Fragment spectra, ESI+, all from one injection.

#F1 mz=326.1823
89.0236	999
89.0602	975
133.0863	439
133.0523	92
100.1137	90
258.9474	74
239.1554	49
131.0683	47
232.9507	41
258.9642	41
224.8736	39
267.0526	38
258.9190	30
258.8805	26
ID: Tentative formulas, best first: C13H28NO8+ 0.45. It comes off at 468 s.

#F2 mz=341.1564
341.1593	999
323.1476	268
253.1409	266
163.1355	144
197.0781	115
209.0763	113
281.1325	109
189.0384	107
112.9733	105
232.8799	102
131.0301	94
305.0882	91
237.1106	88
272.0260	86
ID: Tentative formulas, best first: C12H25N2O9+ 0.51. Top candidate: [M+H]+ of C12H24N2O9. It comes off at 508 s.

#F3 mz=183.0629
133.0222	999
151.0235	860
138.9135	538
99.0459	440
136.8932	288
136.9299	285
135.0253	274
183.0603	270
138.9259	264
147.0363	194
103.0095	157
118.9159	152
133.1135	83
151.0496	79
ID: Tentative composition C7H12NaO4+. This scan alone may not settle the call. Much of the strong signal is not assigned to this ion. It comes off at 473 s.

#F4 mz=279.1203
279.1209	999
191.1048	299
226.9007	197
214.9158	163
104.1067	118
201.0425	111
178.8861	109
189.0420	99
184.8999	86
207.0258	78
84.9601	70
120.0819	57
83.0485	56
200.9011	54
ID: Not annotated. It comes off at 501 s.

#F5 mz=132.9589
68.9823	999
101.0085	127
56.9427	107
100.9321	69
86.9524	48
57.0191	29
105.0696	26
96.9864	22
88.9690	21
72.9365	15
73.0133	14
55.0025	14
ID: Likely inorganic or metal-containing ion. Confidence 0.80. It comes off at 462 s.

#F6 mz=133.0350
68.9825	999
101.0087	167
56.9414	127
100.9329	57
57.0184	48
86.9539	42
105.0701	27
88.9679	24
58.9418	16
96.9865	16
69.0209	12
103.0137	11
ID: Likely magnesium adduct ion: MgC3H9O4+. Confidence 0.74. It comes off at 488 s.

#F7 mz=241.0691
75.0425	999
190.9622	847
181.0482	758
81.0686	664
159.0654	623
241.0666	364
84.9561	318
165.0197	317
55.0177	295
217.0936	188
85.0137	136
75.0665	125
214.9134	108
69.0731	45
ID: Neutral losses: C2H4O2 to 181.0482. Tentative composition C9H14NaO6+. It comes off at 508 s.

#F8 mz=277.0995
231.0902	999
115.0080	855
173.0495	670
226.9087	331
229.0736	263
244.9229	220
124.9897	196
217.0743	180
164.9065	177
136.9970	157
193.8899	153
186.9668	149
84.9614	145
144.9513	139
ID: Likely calcium adduct ion: CaC10H21O6+. This scan alone may not settle the call. Confidence 0.57. It comes off at 458 s.

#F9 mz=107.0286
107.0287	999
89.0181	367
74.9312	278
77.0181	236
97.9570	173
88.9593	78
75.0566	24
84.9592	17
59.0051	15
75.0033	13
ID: Neutral losses: H2O to 89.0181, CH2O to 77.0181. It comes off at 473 s.

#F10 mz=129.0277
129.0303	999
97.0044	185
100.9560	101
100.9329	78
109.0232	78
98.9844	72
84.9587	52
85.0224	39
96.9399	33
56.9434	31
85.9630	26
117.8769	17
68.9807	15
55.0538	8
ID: Likely inorganic or metal-containing ion. Confidence 0.80. It comes off at 459 s.

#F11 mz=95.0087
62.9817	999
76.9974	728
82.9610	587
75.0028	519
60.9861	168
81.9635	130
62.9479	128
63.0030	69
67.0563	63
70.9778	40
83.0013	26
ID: Neutral losses: H2O to 76.9974, HF to 75.0028, CH4O to 62.9817. It comes off at 476 s.

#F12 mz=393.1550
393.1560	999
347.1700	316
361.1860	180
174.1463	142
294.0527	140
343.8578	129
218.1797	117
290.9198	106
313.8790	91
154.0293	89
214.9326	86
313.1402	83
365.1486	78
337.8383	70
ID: Tentative composition C15H30KO9+. Another ion of the same compound would help confirm this. It comes off at 471 s.

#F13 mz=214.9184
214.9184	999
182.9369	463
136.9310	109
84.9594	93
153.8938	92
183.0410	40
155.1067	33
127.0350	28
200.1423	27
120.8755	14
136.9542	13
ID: Likely inorganic or metal-containing ion. This scan alone may not settle the call. Confidence 0.73. It comes off at 483 s.

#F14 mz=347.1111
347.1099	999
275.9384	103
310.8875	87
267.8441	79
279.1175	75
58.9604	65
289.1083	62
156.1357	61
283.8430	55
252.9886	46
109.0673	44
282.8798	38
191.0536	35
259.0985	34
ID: Tentative composition C13H24KO8+. Another ion of the same compound would help confirm this. It comes off at 469 s.

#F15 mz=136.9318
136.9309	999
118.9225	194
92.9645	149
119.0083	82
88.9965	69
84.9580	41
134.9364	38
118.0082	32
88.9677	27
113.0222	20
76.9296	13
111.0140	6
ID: Likely inorganic or metal-containing ion. This scan alone may not settle the call. Confidence 0.75. It comes off at 474 s.

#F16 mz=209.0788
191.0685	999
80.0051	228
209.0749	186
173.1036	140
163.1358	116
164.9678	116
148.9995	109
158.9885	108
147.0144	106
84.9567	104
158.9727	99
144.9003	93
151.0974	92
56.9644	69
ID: Neutral losses: H2O to 191.0685. It comes off at 484 s.

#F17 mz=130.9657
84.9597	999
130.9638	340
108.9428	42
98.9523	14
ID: Likely inorganic or metal-containing ion. This scan alone may not settle the call. Confidence 0.55. It comes off at 465 s.

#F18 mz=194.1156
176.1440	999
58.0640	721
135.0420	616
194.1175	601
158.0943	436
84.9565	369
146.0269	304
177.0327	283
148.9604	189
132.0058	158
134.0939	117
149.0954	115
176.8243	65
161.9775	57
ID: Neutral losses: 2 H2O to 158.0943, C3H9N to 135.0420, C2H4O2 to 134.0939. It comes off at 510 s.

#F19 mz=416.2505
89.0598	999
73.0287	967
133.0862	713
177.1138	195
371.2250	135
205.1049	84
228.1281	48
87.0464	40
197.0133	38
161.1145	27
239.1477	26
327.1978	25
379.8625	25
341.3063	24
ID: Ion C17H38NO10+, likely [M+NH4]+ of C17H34O10; structure open. Likely class: Carboxylic acids and derivatives. Confidence 0.89. It comes off at 498 s.
Ranked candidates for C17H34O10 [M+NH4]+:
0.21 O=COCCOCCOCCOCCOCCOCCOCCOCCO (in silico)
0.79 none of these

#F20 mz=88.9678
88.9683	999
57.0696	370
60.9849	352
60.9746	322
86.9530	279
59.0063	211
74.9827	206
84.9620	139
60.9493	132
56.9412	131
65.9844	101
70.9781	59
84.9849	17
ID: Likely inorganic or metal-containing ion. This scan alone may not settle the call. Confidence 0.77. It comes off at 462 s.

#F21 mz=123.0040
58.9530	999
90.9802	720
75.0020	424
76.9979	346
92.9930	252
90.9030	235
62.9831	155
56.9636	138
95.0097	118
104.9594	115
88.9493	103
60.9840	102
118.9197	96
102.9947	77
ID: Neutral losses: CO to 95.0097, CH2O to 92.9930, CH2O2 to 76.9979, C2H4O2 to 62.9831. It comes off at 458 s.

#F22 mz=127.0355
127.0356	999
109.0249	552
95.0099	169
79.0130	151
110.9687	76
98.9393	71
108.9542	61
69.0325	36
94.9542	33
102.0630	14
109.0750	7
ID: Likely magnesium adduct ion: MgC3H7N2O2+. This scan alone may not settle the call. Confidence 0.57. It comes off at 495 s.

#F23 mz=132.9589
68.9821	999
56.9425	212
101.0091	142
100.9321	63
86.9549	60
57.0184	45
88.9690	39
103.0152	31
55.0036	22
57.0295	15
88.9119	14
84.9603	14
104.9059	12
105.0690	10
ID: Likely inorganic or metal-containing ion. Confidence 0.80. It comes off at 494 s.

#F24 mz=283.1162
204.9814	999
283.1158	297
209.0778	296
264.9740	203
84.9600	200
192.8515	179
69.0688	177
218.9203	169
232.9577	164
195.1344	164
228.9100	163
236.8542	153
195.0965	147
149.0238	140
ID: Tentative composition C12H20NaO6+. Much of the strong signal is not assigned to this ion. It comes off at 480 s.

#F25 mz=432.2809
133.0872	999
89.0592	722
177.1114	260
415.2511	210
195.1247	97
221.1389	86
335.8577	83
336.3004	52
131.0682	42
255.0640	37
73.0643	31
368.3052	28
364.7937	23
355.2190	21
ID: Tentative composition C18H42NO10+. Another ion of the same compound would help confirm this. Confidence 0.63. It comes off at 479 s.

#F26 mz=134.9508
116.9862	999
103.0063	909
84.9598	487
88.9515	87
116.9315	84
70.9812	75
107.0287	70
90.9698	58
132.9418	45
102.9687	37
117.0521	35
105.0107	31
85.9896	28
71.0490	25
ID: Likely inorganic or metal-containing ion. Confidence 0.80. It comes off at 486 s.

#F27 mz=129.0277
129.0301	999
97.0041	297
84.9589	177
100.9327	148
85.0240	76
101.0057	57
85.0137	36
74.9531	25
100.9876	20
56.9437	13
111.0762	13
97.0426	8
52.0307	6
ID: Likely inorganic or metal-containing ion. This scan alone may not settle the call. Confidence 0.57. It comes off at 482 s.

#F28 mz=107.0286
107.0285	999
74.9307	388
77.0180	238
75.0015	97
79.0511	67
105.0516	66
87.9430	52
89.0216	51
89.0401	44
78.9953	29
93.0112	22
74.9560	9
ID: Neutral losses: CH2O to 77.0180, CH4O to 75.0015. It comes off at 505 s.

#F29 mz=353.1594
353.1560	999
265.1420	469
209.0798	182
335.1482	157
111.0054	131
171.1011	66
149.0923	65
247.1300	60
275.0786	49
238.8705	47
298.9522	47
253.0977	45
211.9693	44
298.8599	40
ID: Neutral losses: H2O to 335.1482. Ion C16H26NaO7+, likely [M+Na]+ of C16H26O7; structure open. This scan alone may not settle the call. Confidence 0.76. It comes off at 465 s.

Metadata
Organism or sample type: Mus musculus
MS platform: 6545 Q-TOF LC/MS
Preparation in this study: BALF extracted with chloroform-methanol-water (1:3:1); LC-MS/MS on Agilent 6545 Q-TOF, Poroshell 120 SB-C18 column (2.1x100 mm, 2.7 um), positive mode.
Sample: material: bronchoalveolar lavage fluid; treatment: untreated; extract: chloroform-methanol-water (1:3:1); health: healthy; latitude and longitude as deposited: 40.00 N, 83.02 W
Dataset: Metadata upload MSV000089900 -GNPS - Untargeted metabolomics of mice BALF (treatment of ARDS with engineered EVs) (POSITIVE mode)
